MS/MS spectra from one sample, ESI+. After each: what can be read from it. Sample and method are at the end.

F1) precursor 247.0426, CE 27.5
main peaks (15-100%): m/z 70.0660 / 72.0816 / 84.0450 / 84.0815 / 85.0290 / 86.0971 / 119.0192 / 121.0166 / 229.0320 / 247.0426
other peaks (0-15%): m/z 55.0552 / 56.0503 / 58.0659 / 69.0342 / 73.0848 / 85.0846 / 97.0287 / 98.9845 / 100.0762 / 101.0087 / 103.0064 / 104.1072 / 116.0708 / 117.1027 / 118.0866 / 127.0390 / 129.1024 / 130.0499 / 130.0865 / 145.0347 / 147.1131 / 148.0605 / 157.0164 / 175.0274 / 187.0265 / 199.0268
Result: Mass differences fit H2O to 229.0320. By mass alone: 97.0287 C5H5O2+, 85.0290 C4H5O2+, 84.0450 C4H6NO+. Often a marker: 84.0450 (glutamate or glutamine fragment); isomers are possible.

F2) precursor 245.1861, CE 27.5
main peaks (15-100%): m/z 86.0971 [C5H12N+ (C7H13NO3 lost)]
other peaks (0-15%): m/z 132.1021 [C6H14NO2+ (C6H11NO lost)] / 199.1807 / 245.1863 [C12H25N2O3+ precursor]
Result: Tentatively H-Leu-Ile-OH, CCC(C)C(NC(=O)C(N)CC(C)C)C(=O)O or a related isomer (C12H24N2O3, [M+H]+). Likely class: Carboxylic acids and derivatives.
Structure candidates for C12H24N2O3 [M+H]+, most likely first: Isoleucylisoleucine, CCC(C)C(N)C(=O)NC(C(=O)O)C(C)CC: 6%; Leucylleucine, CC(C)CC(N)C(=O)NC(CC(C)C)C(=O)O: 5%; H-Leu-Ile-OH, CCC(C)C(NC(=O)C(N)CC(C)C)C(=O)O: 5%; H-Ile-Leu-OH, CCC(C)C(N)C(=O)NC(CC(C)C)C(=O)O: 4%; something else: 80%

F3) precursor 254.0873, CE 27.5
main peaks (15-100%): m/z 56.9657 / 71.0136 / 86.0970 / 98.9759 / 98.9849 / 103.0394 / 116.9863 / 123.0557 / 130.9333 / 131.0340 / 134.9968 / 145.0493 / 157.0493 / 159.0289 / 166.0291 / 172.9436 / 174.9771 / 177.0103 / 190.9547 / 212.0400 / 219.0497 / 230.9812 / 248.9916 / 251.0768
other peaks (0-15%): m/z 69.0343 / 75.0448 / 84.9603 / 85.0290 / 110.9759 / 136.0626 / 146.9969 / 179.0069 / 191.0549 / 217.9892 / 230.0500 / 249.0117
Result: Tentative composition C8H16NO8+. Much of the strong signal is not assigned to this ion.

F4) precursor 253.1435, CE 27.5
main peaks (15-100%): m/z 71.0500 [C4H7O+ (C10H14O3 lost)] / 79.0549 [C6H7+ (C8H14O4 lost)] / 91.0548 [C7H7+ (C7H14O4 lost)] / 98.9847 / 147.0805 [C10H11O+ (C4H10O3 lost)]
other peaks (0-15%): m/z 53.0395 / 55.0187 [C3H3O+ (C11H18O3 lost)] / 55.0551 [C4H7+ (C10H14O4 lost)] / 67.0551 [C5H7+ (C9H14O4 lost)] / 69.0086 / 69.0128 / 69.0342 [C4H5O+ (C10H16O3 lost)] / 81.0341 [C5H5O+ (C9H16O3 lost)] / 81.0707 [C6H9+ (C8H12O4 lost)] / 83.0497 [C5H7O+ (C9H14O3 lost)] / 85.0292 [C4H5O2+ (C10H16O2 lost)] / 85.0655 / 93.0706 [C7H9+ (C7H12O4 lost)] / 95.0497 [C6H7O+ (C8H14O3 lost)] / 97.0655 / 103.0545 / 105.0704 [C8H9+ (C6H12O4 lost)] / 107.0496 [C7H7O+ (C7H14O3 lost)] / 107.0858 / 109.0652 [C7H9O+ (C7H12O3 lost)] / 116.9951 / 117.0703 [C9H9+ (C5H12O4 lost)] / 119.0862 [C9H11+ (C5H10O4 lost)] / 120.0812 / 121.0648 / 121.1013 / 125.0963 / 128.0625 / 129.0699 [C10H9+ (C4H12O4 lost)] / 133.1014 / 235.1326
Result: Likely formula C14H20O4 ([M+H]+, ion C14H21O4+).

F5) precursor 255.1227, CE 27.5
main peaks (15-100%): m/z 57.0344 [C3H5O+ (C10H14O4 lost)] / 103.0547 [C8H7+ (C5H12O5 lost)] / 119.0495 [C8H7O+ (C5H12O4 lost)] / 123.0443 [C7H7O2+ (C6H12O3 lost)] / 131.0493 [C9H7O+ (C4H12O4 lost)] / 137.0598 [C8H9O2+ (C5H10O3 lost)] / 138.0677 [C8H10O2+•] / 163.0754 [C10H11O2+ (C3H8O3 lost)] / 166.0627 [C9H10O3+•] / 181.0860 [C10H13O3+ (C3H6O2 lost)]
other peaks (0-15%): m/z 55.0187 / 75.0448 [C3H7O2+ (C10H12O3 lost)] / 91.0549 [C7H7+ (C6H12O5 lost)] / 93.0705 / 95.0497 / 105.0701 / 109.0652 / 110.0367 [C6H6O2+•] / 120.0574 / 121.0651 [C8H9O+ (C5H10O4 lost)] / 122.0362 / 124.0523 / 132.0523 / 135.0806 / 147.0445 / 148.0517 / 149.0600 / 151.0754 [C9H11O2+ (C4H8O3 lost)] / 175.0758 / 179.0705
Result: Likely formula C13H18O5 ([M+H]+, ion C13H19O5+).

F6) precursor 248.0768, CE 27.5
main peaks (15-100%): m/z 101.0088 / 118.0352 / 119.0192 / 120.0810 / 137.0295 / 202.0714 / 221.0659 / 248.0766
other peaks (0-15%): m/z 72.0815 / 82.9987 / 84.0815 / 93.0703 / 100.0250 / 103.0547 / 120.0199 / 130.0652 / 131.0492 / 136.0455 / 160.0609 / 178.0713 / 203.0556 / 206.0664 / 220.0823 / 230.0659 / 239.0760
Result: Mass differences fit HCN to 221.0659, CH2O2 to 202.0714.

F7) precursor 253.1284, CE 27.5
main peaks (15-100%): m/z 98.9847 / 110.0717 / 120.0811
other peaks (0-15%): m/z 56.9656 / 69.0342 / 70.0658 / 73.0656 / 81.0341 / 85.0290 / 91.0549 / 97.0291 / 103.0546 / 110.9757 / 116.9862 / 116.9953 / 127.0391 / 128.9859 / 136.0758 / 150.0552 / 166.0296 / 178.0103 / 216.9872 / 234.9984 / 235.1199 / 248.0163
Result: By mass alone: 136.0758 C8H10NO+, 120.0811 C8H10N+, 110.0717 C5H8N3+. Often a marker: 120.0811 (phenylalanine immonium), 110.0717 (histidine immonium); isomers are possible.

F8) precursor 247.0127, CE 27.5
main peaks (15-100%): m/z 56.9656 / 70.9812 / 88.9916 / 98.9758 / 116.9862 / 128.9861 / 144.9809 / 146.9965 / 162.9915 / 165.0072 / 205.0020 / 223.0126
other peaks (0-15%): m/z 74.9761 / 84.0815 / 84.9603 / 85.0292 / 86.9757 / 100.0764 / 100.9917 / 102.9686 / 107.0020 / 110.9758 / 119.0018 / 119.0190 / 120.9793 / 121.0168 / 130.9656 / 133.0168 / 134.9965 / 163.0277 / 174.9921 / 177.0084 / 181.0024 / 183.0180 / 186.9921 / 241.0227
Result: Reads as calcium adduct ion (CaC7H11O7+).

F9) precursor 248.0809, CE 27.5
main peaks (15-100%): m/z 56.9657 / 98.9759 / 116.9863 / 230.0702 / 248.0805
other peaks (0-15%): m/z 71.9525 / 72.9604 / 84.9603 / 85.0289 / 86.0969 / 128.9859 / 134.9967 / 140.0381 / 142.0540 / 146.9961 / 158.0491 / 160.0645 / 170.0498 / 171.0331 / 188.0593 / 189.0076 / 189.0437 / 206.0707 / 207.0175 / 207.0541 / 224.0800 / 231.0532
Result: Reads as calcium adduct ion (CaC8H18NO5+).

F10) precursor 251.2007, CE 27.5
main peaks (15-100%): m/z 67.0551 [C5H7+ (C11H20O2 lost)] / 69.0707 [C5H9+ (C11H18O2 lost)] / 79.0550 [C6H7+ (C10H20O2 lost)] / 81.0706 [C6H9+ (C10H18O2 lost)] / 91.0549 [C7H7+ (C9H20O2 lost)] / 93.0705 [C7H9+ (C9H18O2 lost)] / 95.0862 [C7H11+ (C9H16O2 lost)] / 98.9847 / 105.0704 [C8H9+ (C8H18O2 lost)] / 107.0860 [C8H11+ (C8H16O2 lost)] / 109.1016 [C8H13+ (C8H14O2 lost)] / 119.0859 [C9H11+ (C7H16O2 lost)] / 121.1016 [C9H13+ (C7H14O2 lost)] / 147.1169 [C11H15+ (C5H12O2 lost)] / 165.1278 [C11H17O+ (C5H10O lost)] / 173.1325 [C13H17+ (C3H10O2 lost)] / 215.1797 [C16H23+ (2 H2O lost)] / 233.1903 [C16H25O+ (H2O lost)] / 251.2009 [C16H27O2+ precursor]
other peaks (0-15%): m/z 55.0552 [C4H7+ (C12H20O2 lost)] / 71.0499 [C4H7O+ (C12H20O lost)] / 83.0862 [C6H11+ (C10H16O2 lost)] / 95.0499 [C6H7O+ (C10H20O lost)] / 97.0655 [C6H9O+ (C10H18O lost)] / 99.0812 [C6H11O+ (C10H16O lost)] / 109.0653 [C7H9O+ (C9H18O lost)] / 123.1174 [C9H15+ (C7H12O2 lost)] / 131.0858 [C10H11+ (C6H16O2 lost)] / 133.1015 [C10H13+ (C6H14O2 lost)] / 135.0810 [C9H11O+ (C7H16O lost)] / 135.1171 [C10H15+ (C6H12O2 lost)] / 145.1014 / 149.1329 [C11H17+ (C5H10O2 lost)] / 159.1172 / 161.1329 [C12H17+ (C4H10O2 lost)] / 163.1124 [C11H15O+ (C5H12O lost)]
Result: Ion formula C16H27O2+; adduct and structure open.

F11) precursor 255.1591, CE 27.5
main peaks (15-100%): m/z 69.0707 [C5H9+ (C9H14O4 lost)] / 149.0599 / 219.1381 [C14H19O2+ (2 H2O lost)] / 237.1485 [C14H21O3+ (H2O lost)]
other peaks (0-15%): m/z 55.0188 / 55.0551 / 67.0551 [C5H7+ (C9H16O4 lost)] / 71.0501 / 73.0655 / 79.0549 [C6H7+ (C8H16O4 lost)] / 81.0342 [C5H5O+ (C9H18O3 lost)] / 81.0705 / 83.0499 / 91.0549 / 93.0705 [C7H9+ (C7H14O4 lost)] / 95.0497 / 97.0654 [C6H9O+ (C8H14O3 lost)] / 98.9848 / 105.0703 / 107.0496 / 107.0858 / 108.0210 / 109.0291 / 115.0757 [C6H11O2+ (C8H12O2 lost)] / 121.0650 / 123.0444 [C7H7O2+ (C7H16O2 lost)] / 123.0807 [C8H11O+ (C6H12O3 lost)] / 135.0806 / 149.0947 / 150.0637 / 177.0917 / 255.1581 [C14H23O4+ precursor]
Result: Likely formula C14H22O4 ([M+H]+, ion C14H23O4+).

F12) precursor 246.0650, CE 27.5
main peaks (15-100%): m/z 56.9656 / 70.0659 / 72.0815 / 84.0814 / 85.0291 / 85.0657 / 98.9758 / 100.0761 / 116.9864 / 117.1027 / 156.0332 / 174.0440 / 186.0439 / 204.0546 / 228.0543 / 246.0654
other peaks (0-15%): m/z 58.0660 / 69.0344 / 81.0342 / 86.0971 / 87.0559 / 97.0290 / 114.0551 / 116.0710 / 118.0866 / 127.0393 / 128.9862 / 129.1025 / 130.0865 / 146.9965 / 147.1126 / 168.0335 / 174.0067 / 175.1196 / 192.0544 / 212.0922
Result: Reads as calcium adduct ion (CaC8H16NO5+).

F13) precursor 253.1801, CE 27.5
main peaks (15-100%): m/z 67.0551 [C5H7+ (C10H18O3 lost)] / 79.0550 [C6H7+ (C9H18O3 lost)] / 81.0706 [C6H9+ (C9H16O3 lost)] / 91.0549 [C7H7+ (C8H18O3 lost)] / 93.0705 [C7H9+ (C8H16O3 lost)] / 98.9847 / 107.0862 [C8H11+ (C7H14O3 lost)] / 121.1015 [C9H13+ (C6H12O3 lost)]
other peaks (0-15%): m/z 53.0395 / 55.0552 [C4H7+ (C11H18O3 lost)] / 69.0707 [C5H9+ (C10H16O3 lost)] / 83.0499 / 83.0863 / 95.0496 [C6H7O+ (C9H18O2 lost)] / 95.0861 [C7H11+ (C8H14O3 lost)] / 105.0703 [C8H9+ (C7H16O3 lost)] / 109.0651 / 109.1016 [C8H13+ (C7H12O3 lost)] / 111.0811 / 116.9952 / 117.0703 [C9H9+ (C6H16O3 lost)] / 119.0859 [C9H11+ (C6H14O3 lost)] / 123.0809 / 129.0703 / 131.0857 [C10H11+ (C5H14O3 lost)] / 133.1013 [C10H13+ (C5H12O3 lost)] / 135.1170 [C10H15+ (C5H10O3 lost)] / 143.0857 / 145.1016 / 147.1174 / 157.1013 / 171.1171 / 189.1641 / 199.1483 / 217.1588 / 235.1696 [C15H23O2+ (H2O lost)]
Result: Ion formula C15H25O3+; adduct and structure open.

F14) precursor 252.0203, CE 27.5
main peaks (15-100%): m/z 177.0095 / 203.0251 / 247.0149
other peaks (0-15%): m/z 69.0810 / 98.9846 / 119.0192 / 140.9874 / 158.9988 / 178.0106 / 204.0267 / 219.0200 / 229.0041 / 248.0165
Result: Likely metal adduct ion.

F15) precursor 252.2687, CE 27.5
main peaks (15-100%): m/z 67.0551 [C5H7+ (C12H27N lost)] / 69.0707 [C5H9+ (C12H25N lost)] / 98.9847 / 252.2687 [C17H34N+ precursor]
other peaks (0-15%): m/z 55.0551 [C4H7+ (C13H27N lost)] / 58.0660 [C3H8N+ (C14H26 lost)] / 81.0706 [C6H9+ (C11H25N lost)] / 83.0862 [C6H11+ (C11H23N lost)] / 95.0861 [C7H11+ (C10H23N lost)] / 97.1017 / 109.1016 [C8H13+ (C9H21N lost)] / 116.9953 / 123.1169 / 196.0608
Result: Ion formula C17H34N+; adduct and structure open.
Structure candidates for C17H33N [M+H]+, most likely first: N-ethylpentadeca-4,14-dien-1-amine, C=CCCCCCCCCC=CCCCNCC: 10%; 2-methyl-6-[(E)-undec-2-enyl]piperidine, CCCCCCCCC=CCC1CCCC(C)N1: 7%; C=CCCCCCCCCC=CCCCN(C)C (in silico): 3%; something else: 80%

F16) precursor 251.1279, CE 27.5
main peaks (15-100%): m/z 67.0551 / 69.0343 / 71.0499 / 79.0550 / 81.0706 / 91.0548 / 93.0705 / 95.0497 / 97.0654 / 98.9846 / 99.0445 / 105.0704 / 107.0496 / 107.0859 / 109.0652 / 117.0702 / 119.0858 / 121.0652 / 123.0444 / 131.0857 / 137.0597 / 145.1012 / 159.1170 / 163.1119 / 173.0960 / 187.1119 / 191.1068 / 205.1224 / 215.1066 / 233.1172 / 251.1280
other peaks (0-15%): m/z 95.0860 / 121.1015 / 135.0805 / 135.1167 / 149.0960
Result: Mass differences fit H2O to 233.1172, CH2O2 to 205.1224, C2H4O2 to 191.1068, CH2O2 + H2O to 187.1119. By mass alone: 163.1119 C11H15O+, 159.1170 C12H15+, 149.0960 C10H13O+, 145.1012 C11H13+, 135.1167 C10H15+, 135.0805 C9H11O+, 131.0857 C10H11+, 123.0444 C7H7O2+, 121.1015 C9H13+, 121.0652 C8H9O+, 119.0858 C9H11+, 117.0702 C9H9+, 109.0652 C7H9O+, 107.0859 C8H11+, 107.0496 C7H7O+, 105.0704 C8H9+, 99.0445 C5H7O2+, 97.0654 C6H9O+, 95.0860 C7H11+, 95.0497 C6H7O+, 93.0705 C7H9+, 91.0548 C7H7+, 81.0706 C6H9+. Often a marker: 91.0548 (benzyl or tropylium); isomers are possible.

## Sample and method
Source given for the study: Platycodon grandiflorus
MS platform: Q Exactive
Dataset: Reference metabolome of Platycodon grandiflorus, several tissues, redundant spectra removed
